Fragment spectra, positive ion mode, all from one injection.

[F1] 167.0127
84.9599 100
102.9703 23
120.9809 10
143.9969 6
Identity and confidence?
Likely inorganic or metal-containing ion. Eluted at 5.3 min.

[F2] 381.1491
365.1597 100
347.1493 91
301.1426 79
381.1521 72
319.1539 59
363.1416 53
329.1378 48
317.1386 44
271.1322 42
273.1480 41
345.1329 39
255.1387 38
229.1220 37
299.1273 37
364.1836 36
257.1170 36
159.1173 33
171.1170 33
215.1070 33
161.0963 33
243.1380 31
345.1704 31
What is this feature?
Low-mass fragments fit 171.1170 C13H15+, 159.1173 C12H15+. Formula: undetermined. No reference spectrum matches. Eluted at 5.3 min.

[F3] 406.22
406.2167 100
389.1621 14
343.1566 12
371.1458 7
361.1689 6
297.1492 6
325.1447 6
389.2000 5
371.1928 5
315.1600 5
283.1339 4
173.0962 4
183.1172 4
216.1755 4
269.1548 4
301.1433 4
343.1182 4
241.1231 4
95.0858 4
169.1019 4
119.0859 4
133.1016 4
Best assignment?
Low-mass fragments fit 169.1019 C13H13+, 133.1016 C10H13+, 119.0859 C9H11+, 95.0858 C7H11+. Formula: undetermined. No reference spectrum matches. Eluted at 5.3 min.

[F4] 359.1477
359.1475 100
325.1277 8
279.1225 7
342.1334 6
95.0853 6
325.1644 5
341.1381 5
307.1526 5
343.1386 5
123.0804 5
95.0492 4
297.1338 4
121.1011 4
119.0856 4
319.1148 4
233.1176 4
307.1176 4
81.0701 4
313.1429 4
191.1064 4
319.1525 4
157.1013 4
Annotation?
Low-mass fragments fit 157.1013 C12H13+, 121.1011 C9H13+, 119.0856 C9H11+, 95.0853 C7H11+, 81.0701 C6H9+. Formula: undetermined. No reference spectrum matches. Eluted at 5.4 min.

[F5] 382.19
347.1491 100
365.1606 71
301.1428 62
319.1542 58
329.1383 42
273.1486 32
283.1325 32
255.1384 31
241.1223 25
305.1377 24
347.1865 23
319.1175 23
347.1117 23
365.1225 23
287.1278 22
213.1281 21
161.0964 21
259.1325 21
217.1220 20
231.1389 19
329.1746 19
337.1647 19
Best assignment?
Reads as calcium adduct ion (CaC18H32NO5+). Eluted at 5.4 min.

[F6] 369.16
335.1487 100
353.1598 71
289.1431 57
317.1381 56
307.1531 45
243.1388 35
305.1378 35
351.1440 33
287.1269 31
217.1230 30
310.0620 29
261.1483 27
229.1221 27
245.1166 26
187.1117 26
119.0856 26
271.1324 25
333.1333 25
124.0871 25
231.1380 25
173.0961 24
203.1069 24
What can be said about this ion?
Reads as calcium adduct ion (CaC14H33O6S+). Eluted at 5.4 min.

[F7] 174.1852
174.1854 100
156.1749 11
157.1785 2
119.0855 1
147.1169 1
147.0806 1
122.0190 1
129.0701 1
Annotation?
Low-mass fragments fit 156.1749 C10H22N+. Formula: undetermined. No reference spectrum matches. Eluted at 5.5 min.

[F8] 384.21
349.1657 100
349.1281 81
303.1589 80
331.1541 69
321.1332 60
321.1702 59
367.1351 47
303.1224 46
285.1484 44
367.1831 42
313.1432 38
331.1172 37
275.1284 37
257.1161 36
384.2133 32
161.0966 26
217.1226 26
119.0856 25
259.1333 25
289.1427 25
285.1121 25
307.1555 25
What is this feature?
Reads as calcium adduct ion (CaC15H38NO5S+). Eluted at 5.6 min.

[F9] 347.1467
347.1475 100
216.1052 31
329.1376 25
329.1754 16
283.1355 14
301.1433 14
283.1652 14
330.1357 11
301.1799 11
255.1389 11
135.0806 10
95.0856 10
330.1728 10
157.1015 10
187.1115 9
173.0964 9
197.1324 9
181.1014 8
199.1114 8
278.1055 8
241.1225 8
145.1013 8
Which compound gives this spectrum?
Low-mass fragments fit 157.1015 C12H13+, 145.1013 C11H13+, 135.0806 C9H11O+, 95.0856 C7H11+. Formula: undetermined. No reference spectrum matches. Eluted at 5.6 min.

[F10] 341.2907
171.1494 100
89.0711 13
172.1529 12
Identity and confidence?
Possibly a dimer of the ion at 171.1494. Low-mass fragments fit 89.0711 C3H9N2O+. Formula: undetermined. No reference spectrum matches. Eluted at 5.6 min.

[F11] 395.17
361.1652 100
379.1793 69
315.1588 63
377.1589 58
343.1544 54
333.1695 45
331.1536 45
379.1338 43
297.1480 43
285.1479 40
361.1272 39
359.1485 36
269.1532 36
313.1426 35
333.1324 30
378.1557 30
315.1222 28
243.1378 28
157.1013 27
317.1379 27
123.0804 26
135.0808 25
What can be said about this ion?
Low-mass fragments fit 157.1013 C12H13+, 135.0808 C9H11O+. Formula: undetermined. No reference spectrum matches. Eluted at 5.7 min.

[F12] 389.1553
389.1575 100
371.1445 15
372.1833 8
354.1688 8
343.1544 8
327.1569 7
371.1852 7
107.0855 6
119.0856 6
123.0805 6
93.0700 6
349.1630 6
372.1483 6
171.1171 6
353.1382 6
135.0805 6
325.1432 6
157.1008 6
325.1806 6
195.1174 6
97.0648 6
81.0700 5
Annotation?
Low-mass fragments fit 171.1171 C13H15+, 157.1008 C12H13+, 123.0805 C8H11O+, 119.0856 C9H11+, 107.0855 C8H11+, 93.0700 C7H9+, 81.0700 C6H9+. Formula: undetermined. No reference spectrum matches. Eluted at 5.8 min.

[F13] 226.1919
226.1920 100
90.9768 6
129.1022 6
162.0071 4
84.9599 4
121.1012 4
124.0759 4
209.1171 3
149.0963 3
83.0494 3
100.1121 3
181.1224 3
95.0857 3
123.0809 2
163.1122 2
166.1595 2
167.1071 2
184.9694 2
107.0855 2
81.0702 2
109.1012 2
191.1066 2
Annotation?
Low-mass fragments fit 166.1595 C11H20N+, 124.0759 C7H10NO+, 123.0809 C8H11O+, 121.1012 C9H13+, 109.1012 C8H13+, 107.0855 C8H11+, 100.1121 C6H14N+, 95.0857 C7H11+, 83.0494 C5H7O+, 81.0702 C6H9+. Formula: undetermined. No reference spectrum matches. Eluted at 5.8 min.

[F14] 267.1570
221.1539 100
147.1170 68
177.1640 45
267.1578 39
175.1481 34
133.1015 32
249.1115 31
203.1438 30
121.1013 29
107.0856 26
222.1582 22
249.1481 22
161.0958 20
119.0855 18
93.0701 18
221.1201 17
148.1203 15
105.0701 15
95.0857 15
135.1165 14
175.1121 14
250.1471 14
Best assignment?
Low-mass fragments fit 135.1165 C10H15+, 95.0857 C7H11+. Formula: undetermined. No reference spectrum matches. Eluted at 5.8 min.

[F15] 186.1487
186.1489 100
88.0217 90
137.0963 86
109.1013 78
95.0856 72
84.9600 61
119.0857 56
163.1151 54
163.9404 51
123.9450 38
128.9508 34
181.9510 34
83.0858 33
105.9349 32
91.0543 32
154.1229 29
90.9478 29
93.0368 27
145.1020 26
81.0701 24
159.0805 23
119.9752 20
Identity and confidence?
Low-mass fragments fit 154.1229 C9H16NO+, 109.1013 C8H13+, 95.0856 C7H11+, 83.0858 C6H11+, 81.0701 C6H9+. Formula: undetermined. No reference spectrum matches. Eluted at 5.9 min.

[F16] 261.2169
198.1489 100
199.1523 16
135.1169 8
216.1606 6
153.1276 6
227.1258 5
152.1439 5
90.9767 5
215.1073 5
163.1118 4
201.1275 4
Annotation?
Formula: undetermined. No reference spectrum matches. Eluted at 5.9 min.

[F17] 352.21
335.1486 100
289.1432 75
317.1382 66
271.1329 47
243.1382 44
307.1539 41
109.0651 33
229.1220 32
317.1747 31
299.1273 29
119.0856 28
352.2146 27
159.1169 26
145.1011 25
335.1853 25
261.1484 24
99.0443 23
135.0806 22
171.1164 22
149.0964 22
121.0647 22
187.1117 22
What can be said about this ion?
Low-mass fragments fit 171.1164 C13H15+, 159.1169 C12H15+, 149.0964 C10H13O+, 145.1011 C11H13+, 135.0806 C9H11O+, 119.0856 C9H11+, 109.0651 C7H9O+, 99.0443 C5H7O2+. Formula: undetermined. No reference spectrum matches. Eluted at 5.9 min.

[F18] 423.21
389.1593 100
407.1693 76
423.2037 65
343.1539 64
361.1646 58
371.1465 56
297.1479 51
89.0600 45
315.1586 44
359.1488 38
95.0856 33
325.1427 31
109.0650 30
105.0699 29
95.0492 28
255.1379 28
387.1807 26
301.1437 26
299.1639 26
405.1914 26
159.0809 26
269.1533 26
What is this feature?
Low-mass fragments fit 109.0650 C7H9O+, 105.0699 C8H9+, 95.0856 C7H11+, 95.0492 C6H7O+, 89.0600 C4H9O2+. Formula: undetermined. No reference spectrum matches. Eluted at 6.0 min.

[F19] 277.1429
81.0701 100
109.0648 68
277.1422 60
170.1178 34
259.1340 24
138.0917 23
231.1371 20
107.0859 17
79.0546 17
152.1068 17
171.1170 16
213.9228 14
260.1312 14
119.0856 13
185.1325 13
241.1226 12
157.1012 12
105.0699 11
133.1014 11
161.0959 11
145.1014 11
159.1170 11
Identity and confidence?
Low-mass fragments fit 171.1170 C13H15+, 159.1170 C12H15+, 157.1012 C12H13+, 145.1014 C11H13+, 138.0917 C8H12NO+, 133.1014 C10H13+, 119.0856 C9H11+, 107.0859 C8H11+, 105.0699 C8H9+, 81.0701 C6H9+, 79.0546 C6H7+. Formula: undetermined. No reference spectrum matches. Eluted at 6.0 min.

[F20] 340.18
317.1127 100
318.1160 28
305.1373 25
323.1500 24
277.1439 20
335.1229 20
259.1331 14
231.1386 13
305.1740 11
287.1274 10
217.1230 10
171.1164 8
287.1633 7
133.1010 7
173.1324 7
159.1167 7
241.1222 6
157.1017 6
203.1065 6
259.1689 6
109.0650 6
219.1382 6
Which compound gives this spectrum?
Low-mass fragments fit 173.1324 C13H17+, 171.1164 C13H15+, 159.1167 C12H15+, 157.1017 C12H13+, 133.1010 C10H13+, 109.0650 C7H9O+. Formula: undetermined. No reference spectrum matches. Eluted at 6.0 min.

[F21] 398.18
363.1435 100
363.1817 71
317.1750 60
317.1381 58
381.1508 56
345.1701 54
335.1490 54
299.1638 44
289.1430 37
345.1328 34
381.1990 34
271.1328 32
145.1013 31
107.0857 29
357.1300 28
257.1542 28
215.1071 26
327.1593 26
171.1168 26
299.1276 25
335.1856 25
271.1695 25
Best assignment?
Low-mass fragments fit 171.1168 C13H15+, 145.1013 C11H13+, 107.0857 C8H11+. Formula: undetermined. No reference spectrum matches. Eluted at 6.0 min.

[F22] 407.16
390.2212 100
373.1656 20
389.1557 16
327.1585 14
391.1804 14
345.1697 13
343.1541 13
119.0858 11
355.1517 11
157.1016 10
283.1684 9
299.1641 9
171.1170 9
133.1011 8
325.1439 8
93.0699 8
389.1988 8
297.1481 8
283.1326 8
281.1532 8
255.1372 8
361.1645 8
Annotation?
Low-mass fragments fit 171.1170 C13H15+, 157.1016 C12H13+, 133.1011 C10H13+, 119.0858 C9H11+, 93.0699 C7H9+. Formula: undetermined. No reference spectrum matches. Eluted at 6.1 min.

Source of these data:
Source given for the study: environmental samples
MS platform: Q Exactive
Preparation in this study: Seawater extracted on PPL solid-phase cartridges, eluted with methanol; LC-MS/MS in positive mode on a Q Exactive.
Extract: PPL solid-phase extraction
Method: positive mode
Material: seawater dissolved organic matter
Title: Marine DOM Hawaii K-Bay Survey
